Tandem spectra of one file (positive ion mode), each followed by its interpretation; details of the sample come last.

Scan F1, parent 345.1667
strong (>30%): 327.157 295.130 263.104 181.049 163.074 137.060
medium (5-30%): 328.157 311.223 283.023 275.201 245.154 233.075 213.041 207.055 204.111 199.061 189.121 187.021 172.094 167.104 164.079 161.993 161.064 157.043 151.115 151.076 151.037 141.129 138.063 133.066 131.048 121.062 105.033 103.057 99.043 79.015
Ion formula probably C20H25O5+. Eluted at 196 s.
Structure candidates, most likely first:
- Secoisolariciresinol, COc1cc(CC(CO)C(CO)Cc2ccc(O)c(OC)c2)ccc1O as [M+H-H2O]+ (10%)
- 3,4-Divanillyltetrahydrofuran, COc1cc(CC2COCC2Cc2ccc(O)c(OC)c2)ccc1O as [M+H]+ (7%)
- none of these (83%)
Peak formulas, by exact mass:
- 99.043 C5H7O2+
- 105.033 C7H5O+
- 131.048 C9H7O+
- 133.066 C9H9O+
- 137.060 C8H9O2+
- 141.129 C9H17O+
- 151.076 C9H11O2+ (loss of C11H14O3)
- 163.074 C10H11O2+ (loss of C10H14O3)
- 181.049 C9H9O4+ (loss of C11H16O)
- 199.061 C9H11O5+ (loss of C11H14)
- 245.154 C16H21O2+ (loss of C4H4O3)
- 263.104 C18H15O2+ (loss of C2H10O3)
- 295.130 C19H19O3+ (loss of CH6O2)
- 327.157 C20H23O4+ (loss of H2O)

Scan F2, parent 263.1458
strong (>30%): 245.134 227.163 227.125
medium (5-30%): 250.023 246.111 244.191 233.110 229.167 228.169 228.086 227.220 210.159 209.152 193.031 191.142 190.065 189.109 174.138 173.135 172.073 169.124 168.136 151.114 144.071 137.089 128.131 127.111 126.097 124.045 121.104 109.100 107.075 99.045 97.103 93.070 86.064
Ion formula probably C12H23O6+. A better scan would help confirm this. Some main peaks are unassigned, so the spectrum may be mixed. Eluted at 175 s.

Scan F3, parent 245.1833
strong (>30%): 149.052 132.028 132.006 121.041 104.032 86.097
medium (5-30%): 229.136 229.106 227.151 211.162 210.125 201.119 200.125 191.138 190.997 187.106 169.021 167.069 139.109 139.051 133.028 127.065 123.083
Ion formula probably C12H25N2O3+. A better scan would help confirm this. Some main peaks are unassigned, so the spectrum may be mixed. Eluted at 124 s.

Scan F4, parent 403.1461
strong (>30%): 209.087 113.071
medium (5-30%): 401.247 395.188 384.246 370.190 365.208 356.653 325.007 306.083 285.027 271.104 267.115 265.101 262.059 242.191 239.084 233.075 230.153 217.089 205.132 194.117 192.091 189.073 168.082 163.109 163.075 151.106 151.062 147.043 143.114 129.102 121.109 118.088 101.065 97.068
Precursor loses C5H8O4 to 271.104. Small ions: 151.106 C5H15N2O3+, 118.088 C5H12NO2+. Eluted at 168 s.

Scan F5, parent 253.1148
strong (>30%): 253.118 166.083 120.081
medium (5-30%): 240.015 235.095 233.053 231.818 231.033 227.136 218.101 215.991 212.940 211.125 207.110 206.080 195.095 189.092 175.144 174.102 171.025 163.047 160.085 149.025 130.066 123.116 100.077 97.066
Precursor loses CH2O2 to 207.110. Small ions: 130.066 C9H8N+. Possible markers: 130.066 (indole methylene). Eluted at 66 s.

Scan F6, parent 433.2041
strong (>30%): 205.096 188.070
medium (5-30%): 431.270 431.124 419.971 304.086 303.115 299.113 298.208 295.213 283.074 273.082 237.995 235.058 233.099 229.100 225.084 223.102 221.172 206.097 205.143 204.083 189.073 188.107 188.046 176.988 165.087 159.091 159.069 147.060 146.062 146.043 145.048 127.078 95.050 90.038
C21H29N4O6+; most likely C21H28N4O6 as [M+H]+. No structure assigned. A better scan would help confirm this. Eluted at 76 s.
Peak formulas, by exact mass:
- 95.050 C6H7O+
- 159.091 C10H11N2+
- 165.087 C5H13N2O4+
- 188.046 C9H6N3O2+
- 188.070 C11H10NO2+
- 188.107 C12H14NO+
- 205.096 C11H13N2O2+
- 223.102 C6H15N4O5+
- 225.084 C5H13N4O6+
- 233.099 C17H13O+
- 235.058 C12H11O5+ (loss of C9H18N4O)
- 273.082 C9H13N4O6+ (loss of C12H16)
- 299.113 C15H15N4O3+ (loss of C6H14O3)
- 303.115 C19H15N2O2+ (loss of C2H14N2O4)

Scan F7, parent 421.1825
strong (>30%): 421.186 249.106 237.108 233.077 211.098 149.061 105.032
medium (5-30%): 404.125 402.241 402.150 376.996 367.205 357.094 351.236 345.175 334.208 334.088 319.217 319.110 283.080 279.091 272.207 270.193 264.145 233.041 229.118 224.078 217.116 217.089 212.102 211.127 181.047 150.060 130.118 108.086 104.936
Composition C22H29O8+; not identified further. This ion alone may not settle the call. Some main peaks are unassigned, so the spectrum may be mixed. Eluted at 198 s.

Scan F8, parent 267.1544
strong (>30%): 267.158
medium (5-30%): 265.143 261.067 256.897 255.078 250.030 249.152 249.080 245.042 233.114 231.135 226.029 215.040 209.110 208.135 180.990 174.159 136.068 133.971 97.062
Precursor loses 2 H2O to 231.135. Small ions: 174.159 C8H20N3O+. Eluted at 100 s.

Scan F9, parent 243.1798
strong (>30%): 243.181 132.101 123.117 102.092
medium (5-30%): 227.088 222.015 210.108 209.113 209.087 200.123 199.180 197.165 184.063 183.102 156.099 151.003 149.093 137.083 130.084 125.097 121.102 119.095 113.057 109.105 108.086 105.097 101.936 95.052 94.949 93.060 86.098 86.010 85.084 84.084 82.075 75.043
Small ions: 86.098 C5H12N+. Possible markers: 86.098 (leucine or isoleucine immonium). Eluted at 122 s.

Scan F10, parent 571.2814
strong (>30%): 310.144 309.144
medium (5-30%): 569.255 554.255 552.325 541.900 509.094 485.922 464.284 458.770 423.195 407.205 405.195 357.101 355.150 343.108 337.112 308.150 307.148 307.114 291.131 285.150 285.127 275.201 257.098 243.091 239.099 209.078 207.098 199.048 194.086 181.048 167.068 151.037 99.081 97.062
Tentative formulas, best first: C22H43N4O13+ 0.25; C34H39N2O6+ 0.08. Eluted at 181 s.

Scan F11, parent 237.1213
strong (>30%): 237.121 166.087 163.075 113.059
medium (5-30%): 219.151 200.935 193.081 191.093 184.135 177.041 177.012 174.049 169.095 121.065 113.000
C12H17N2O3+; most likely C12H16N2O3 as [M+H]+. No structure assigned. A better scan would help confirm this. Eluted at 78 s.
Structure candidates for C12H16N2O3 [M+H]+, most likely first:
- Ala-phe, CC(N)C(=O)NC(Cc1ccccc1)C(=O)O (22%)
- none of these (78%)
Peak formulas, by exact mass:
- 113.000 C3HN2O3+ (loss of C9H16)
- 113.059 C6H9O2+ (loss of C6H8N2O)
- 121.065 C8H9O+ (loss of C4H8N2O2)
- 163.075 C10H11O2+ (loss of C2H6N2O)
- 166.087 C9H12NO2+ (loss of C3H5NO)
- 169.095 C8H13N2O2+ (loss of C4H4O)
- 237.121 C12H17N2O3+ (precursor)

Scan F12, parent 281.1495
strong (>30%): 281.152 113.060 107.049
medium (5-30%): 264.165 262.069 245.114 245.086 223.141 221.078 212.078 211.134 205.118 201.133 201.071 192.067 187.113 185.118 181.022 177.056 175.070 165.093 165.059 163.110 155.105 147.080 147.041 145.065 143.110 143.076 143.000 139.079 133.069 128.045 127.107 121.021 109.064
Tentative formulas, best first: C14H21N2O4+ 0.22. Eluted at 190 s.

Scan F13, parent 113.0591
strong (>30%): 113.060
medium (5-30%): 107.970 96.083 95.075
Ion formula probably C6H9O2+. Eluted at 183 s.

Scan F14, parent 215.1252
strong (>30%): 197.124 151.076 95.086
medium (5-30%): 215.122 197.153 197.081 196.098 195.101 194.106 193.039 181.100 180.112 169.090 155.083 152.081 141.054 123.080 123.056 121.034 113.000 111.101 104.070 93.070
Composition C11H19O4+; not identified further. A better scan would help confirm this. Some main peaks are unassigned, so the spectrum may be mixed. Eluted at 211 s.

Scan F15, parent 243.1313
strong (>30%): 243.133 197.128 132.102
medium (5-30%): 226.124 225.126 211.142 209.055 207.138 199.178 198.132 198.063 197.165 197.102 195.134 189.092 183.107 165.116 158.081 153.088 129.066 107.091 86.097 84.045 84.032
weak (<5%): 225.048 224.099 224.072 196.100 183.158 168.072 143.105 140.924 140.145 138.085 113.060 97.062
C11H19N2O4+; most likely C11H18N2O4 as [M+H]+. No structure assigned. Class: Carboxylic acids and derivatives. Eluted at 135 s.
Structure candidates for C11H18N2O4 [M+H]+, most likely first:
- Pyroglutamylleucine, CC(C)CC(NC(=O)C1CCC(=O)N1)C(=O)O (38%)
- PyroglutamylIsoleucine, CCC(C)C(NC(=O)C1CCC(=O)N1)C(=O)O (13%)
- 2-[(5-oxopyrrolidine-2-carbonyl)amino]hexanoic acid, CCCCC(NC(=O)C1CCC(=O)N1)C(=O)O (5%)
- none of these (44%)
Peak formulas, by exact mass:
- 84.045 C4H6NO+ (loss of C7H13NO3)
- 86.097 C5H12N+ (loss of C6H7NO4)
- 113.060 C6H9O2+ (loss of C5H10N2O2)
- 129.066 C5H9N2O2+ (loss of C6H10O2)
- 132.102 C6H14NO2+ (loss of C5H5NO2)
- 153.088 C4H13N2O4+ (loss of C7H6)
- 158.081 C7H12NO3+ (loss of C4H7NO)
- 197.128 C10H17N2O2+ (loss of CH2O2)
- 225.126 C11H17N2O3+ (loss of H2O)
- 243.133 C11H19N2O4+ (precursor)

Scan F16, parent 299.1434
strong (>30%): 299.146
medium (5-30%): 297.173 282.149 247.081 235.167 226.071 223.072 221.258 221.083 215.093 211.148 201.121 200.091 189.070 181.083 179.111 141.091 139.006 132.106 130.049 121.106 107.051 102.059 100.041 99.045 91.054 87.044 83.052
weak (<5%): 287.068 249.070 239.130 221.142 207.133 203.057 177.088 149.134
Small ions: 149.134 C11H17+, 100.041 C4H6NO2+, 87.044 C4H7O2+. Eluted at 214 s.

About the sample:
Organism: Homo sapiens
MS platform: maXis
This injection: method: reverse phase C18, positive ESI, Maxis Impact II; time: Week 3; material: skin swab, lower back; clinical group: healthy
Study: Lululemon clothes study
